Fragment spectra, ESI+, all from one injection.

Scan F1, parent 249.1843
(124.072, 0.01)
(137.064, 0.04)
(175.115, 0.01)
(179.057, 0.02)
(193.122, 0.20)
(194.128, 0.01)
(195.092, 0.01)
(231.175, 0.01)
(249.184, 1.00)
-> Tentative composition C16H25O2+. A better scan would help confirm this. (p = 0.87). It comes off at 360 s.
Annotated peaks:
- 249.184 C16H25O2+ precursor
- 193.122 C12H17O2+ (C4H8 lost)

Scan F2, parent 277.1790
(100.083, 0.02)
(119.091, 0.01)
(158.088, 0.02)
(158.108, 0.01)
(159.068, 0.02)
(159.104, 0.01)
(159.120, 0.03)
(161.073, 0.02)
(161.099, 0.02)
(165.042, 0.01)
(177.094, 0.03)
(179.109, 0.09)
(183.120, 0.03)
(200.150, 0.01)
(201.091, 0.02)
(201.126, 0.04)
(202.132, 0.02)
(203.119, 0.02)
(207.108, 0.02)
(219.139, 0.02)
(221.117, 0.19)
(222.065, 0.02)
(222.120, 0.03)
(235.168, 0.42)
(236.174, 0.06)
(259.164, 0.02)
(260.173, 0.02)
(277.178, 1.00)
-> Ion C17H25O3+, likely [M+H]+ of C17H24O3; structure open. (p = 0.75). It comes off at 366 s.
Annotated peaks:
- 277.178 C17H25O3+ precursor
- 235.168 C15H23O2+ (C2H2O lost)
- 221.117 C13H17O3+ (C4H8 lost)
- 219.139 C14H19O2+ (C3H6O lost)
- 201.126 C14H17O+ (C3H8O2 lost)

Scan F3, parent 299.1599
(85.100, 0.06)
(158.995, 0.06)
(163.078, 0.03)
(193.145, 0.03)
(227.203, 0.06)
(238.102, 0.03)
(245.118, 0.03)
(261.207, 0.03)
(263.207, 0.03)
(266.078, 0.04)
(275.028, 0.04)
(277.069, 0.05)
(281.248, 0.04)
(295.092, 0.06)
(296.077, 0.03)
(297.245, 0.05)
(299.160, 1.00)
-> The ion is C17H24NaO3+. Another ion of the same compound would help confirm this. It comes off at 366 s.

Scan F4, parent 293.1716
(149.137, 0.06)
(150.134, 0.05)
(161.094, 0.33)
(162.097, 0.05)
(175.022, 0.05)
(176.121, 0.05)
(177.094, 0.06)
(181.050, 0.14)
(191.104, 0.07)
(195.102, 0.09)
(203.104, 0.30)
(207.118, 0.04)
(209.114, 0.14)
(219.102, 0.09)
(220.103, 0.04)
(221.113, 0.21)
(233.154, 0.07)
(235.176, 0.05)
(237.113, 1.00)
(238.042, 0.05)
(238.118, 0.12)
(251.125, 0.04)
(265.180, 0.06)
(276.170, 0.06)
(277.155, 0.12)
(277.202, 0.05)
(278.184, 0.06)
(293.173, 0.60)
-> Tentative composition C17H25O4+. A better scan would help confirm this. (p = 0.78). It comes off at 366 s.
Annotated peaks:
- 293.173 C17H25O4+ precursor
- 265.180 C16H25O3+ (CO lost)
- 251.125 C14H19O4+ (C3H6 lost)
- 237.113 C13H17O4+ (C4H8 lost)
- 233.154 C15H21O2+ (C2H4O2 lost)
- 219.102 C13H15O3+ (C4H10O lost)
- 209.114 C12H17O3+ (C5H8O lost)
- 207.118 C16H15+ (CH10O4 lost)
- 203.104 C13H15O2+ (C4H10O2 lost)
- 195.102 C11H15O3+ (C6H10O lost)
- 191.104 C12H15O2+
- 181.050 C9H9O4+
- 161.094 C11H13O+

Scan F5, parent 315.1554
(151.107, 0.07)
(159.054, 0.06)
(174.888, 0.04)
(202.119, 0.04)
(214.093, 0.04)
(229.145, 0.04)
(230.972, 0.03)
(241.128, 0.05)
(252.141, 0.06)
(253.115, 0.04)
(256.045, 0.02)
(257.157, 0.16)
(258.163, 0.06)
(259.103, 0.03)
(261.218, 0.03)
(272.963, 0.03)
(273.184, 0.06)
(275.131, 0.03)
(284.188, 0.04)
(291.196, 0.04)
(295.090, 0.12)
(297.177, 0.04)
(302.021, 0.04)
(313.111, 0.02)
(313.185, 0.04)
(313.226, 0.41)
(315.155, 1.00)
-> Tentative composition C17H24NaO4+. Another ion of the same compound would help confirm this. It comes off at 366 s.

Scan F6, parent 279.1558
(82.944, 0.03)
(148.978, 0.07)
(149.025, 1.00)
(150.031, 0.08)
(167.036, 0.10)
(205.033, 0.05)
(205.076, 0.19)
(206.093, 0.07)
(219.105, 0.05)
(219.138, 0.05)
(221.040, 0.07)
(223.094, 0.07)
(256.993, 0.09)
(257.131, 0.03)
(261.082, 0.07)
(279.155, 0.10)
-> Tentatively Dibutyl phthalate, CCCCOC(=O)c1ccccc1C(=O)OCCCC or a related isomer (C16H22O4, [M+H]+). Likely class: Benzene and substituted derivatives. A better scan would help confirm this. (p = 0.64). It comes off at 377 s.
Annotated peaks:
- 223.094 C12H15O4+ (C4H8 lost)
- 219.138 C14H19O2+ (C2H4O2 lost)
- 149.025 C8H5O3+
Structure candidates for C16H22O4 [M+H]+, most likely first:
- Dibutyl phthalate, CCCCOC(=O)c1ccccc1C(=O)OCCCC 0.47
- other 0.53

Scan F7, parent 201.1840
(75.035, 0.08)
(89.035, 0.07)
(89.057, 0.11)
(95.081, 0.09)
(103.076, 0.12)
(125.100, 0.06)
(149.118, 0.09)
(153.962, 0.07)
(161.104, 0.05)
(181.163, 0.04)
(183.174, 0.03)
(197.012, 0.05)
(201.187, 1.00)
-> The ion is C12H25O2+. It comes off at 378 s.

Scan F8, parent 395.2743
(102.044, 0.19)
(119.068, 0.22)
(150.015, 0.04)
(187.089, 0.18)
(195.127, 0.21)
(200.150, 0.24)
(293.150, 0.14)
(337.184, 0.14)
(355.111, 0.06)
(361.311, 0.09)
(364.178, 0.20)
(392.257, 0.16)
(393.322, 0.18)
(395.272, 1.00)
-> Tentative composition C21H40NaO5+. Another ion of the same compound would help confirm this. It comes off at 378 s.

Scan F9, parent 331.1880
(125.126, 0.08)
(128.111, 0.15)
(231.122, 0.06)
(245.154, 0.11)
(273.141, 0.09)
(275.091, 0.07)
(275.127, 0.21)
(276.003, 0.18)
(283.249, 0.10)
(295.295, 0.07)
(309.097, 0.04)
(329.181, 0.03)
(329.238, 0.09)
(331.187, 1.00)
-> Tentative composition C20H27O4+. A better scan would help confirm this. It comes off at 379 s.

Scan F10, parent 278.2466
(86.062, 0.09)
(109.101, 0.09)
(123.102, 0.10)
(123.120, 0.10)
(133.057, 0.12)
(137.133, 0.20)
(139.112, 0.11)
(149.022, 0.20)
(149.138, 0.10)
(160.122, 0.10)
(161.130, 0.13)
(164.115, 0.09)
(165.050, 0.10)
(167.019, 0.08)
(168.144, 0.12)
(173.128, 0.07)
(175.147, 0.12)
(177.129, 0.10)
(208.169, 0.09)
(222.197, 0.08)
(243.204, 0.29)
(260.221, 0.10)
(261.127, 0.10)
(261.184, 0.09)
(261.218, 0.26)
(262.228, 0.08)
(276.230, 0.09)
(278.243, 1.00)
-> Neutral losses: NH3 to 261.218. Small ions: 137.133 C10H17+. No confident formula. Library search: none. It comes off at 385 s.

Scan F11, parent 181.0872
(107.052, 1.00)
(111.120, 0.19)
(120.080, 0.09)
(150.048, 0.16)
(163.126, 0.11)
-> The ion is C10H13O3+. A better scan would help confirm this. Much of the strong signal is not assigned to this ion. It comes off at 390 s.

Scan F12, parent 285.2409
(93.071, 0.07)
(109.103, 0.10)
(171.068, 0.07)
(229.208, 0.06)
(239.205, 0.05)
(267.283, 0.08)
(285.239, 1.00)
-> The ion is C17H33O3+. Another ion of the same compound would help confirm this. It comes off at 393 s.

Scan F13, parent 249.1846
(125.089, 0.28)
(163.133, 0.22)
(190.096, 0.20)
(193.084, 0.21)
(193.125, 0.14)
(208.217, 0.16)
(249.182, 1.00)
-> The ion is C14H26NaO2+. Another ion of the same compound would help confirm this. It comes off at 393 s.

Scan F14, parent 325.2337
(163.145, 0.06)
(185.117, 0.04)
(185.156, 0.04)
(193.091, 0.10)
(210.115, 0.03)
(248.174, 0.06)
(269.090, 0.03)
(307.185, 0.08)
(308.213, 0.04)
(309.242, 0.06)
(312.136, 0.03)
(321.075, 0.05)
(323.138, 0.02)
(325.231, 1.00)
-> The ion is C17H34NaO4+. Another ion of the same compound would help confirm this. It comes off at 394 s.

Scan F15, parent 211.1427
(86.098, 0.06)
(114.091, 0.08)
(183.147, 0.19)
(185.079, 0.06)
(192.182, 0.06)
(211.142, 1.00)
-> Tentatively Cyclo(proline-leucine), CC(C)CC1NC(=O)C2CCCN2C1=O or a related isomer (C11H18N2O2, [M+H]+). (p = 0.60). It comes off at 394 s.
Annotated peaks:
- 211.142 C11H19N2O2+ precursor
- 183.147 C10H19N2O+ (CO lost)
- 114.091 C6H12NO+ (C5H7NO lost)
- 86.098 C5H12N+
Structure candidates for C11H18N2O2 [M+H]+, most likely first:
- Cyclo(proline-leucine), CC(C)CC1NC(=O)C2CCCN2C1=O 0.60
- CCCCC1NC(=O)C2CCCN2C1=O 0.06
- other 0.34

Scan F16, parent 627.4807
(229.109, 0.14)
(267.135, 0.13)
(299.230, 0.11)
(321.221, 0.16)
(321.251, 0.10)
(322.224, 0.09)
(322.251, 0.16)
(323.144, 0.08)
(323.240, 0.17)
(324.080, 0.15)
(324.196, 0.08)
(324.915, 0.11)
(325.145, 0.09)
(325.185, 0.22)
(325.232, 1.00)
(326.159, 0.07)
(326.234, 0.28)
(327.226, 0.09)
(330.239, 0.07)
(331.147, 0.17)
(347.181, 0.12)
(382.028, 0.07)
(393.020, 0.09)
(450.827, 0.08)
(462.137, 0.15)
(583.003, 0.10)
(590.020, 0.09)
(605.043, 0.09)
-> A weak lead: MG 14:0, C17H34O4, [2M+Na]+. Another ion of the same compound would help confirm this. (p = 0.51). It comes off at 394 s.
Annotated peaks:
- 325.232 C17H34NaO4+
- 325.185 C14H29O8+
- 229.109 C11H17O5+

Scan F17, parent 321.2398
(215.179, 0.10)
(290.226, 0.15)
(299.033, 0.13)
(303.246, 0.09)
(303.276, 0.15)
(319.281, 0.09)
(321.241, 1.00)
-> Tentative composition C18H34NaO3+. Another ion of the same compound would help confirm this. It comes off at 397 s.

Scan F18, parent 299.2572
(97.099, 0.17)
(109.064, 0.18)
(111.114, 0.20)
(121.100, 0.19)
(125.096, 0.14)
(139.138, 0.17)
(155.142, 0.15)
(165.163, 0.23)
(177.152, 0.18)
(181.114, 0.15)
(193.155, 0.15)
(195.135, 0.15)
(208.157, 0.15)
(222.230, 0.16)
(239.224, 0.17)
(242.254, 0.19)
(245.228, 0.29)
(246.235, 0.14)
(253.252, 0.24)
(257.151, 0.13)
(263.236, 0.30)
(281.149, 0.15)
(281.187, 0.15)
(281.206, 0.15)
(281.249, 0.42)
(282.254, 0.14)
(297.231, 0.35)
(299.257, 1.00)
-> The ion is C18H35O3+. It comes off at 404 s.

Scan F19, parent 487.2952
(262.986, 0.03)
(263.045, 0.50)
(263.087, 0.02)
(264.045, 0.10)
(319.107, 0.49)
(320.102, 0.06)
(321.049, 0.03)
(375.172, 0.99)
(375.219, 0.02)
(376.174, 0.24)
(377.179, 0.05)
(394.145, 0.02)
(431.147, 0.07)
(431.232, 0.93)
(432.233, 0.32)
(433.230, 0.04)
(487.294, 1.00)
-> [M+H]+ of C29H43O4P; best candidate, uncertain: CC(C)(C)c1cc2c(c(C(C)(C)C)c1)OP(=O)(O)Oc1c(cc(C(C)(C)C)cc1C(C)(C)C)C2. (p = 0.55). It comes off at 405 s.
Annotated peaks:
- 487.294 C29H44O4P+ precursor
- 431.232 C25H36O4P+ (C4H8 lost)
- 375.172 C21H28O4P+
- 319.107 C17H20O4P+
- 263.045 C13H12O4P+
Structure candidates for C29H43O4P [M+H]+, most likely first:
- CC(C)(C)c1cc2c(c(C(C)(C)C)c1)OP(=O)(O)Oc1c(cc(C(C)(C)C)cc1C(C)(C)C)C2 0.55
- COP1(=O)Oc2c(cc(C(C)(C)C)cc2C(C)(C)C)-c2cc(C(C)(C)C)cc(C(C)(C)C)c2O1 0.03
- CC(C)(C)c1cc(C(C)(C)C)c2cc1Cc1cc(c(C(C)(C)C)cc1C(C)(C)C)OP(=O)(O)O2 0.03
- other 0.39

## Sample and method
MS platform: maXis
Study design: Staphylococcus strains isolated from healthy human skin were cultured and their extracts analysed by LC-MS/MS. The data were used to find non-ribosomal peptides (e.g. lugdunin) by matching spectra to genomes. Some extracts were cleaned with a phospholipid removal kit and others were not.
Run type: blank
Title: Staphylococcus healthy skin isolates
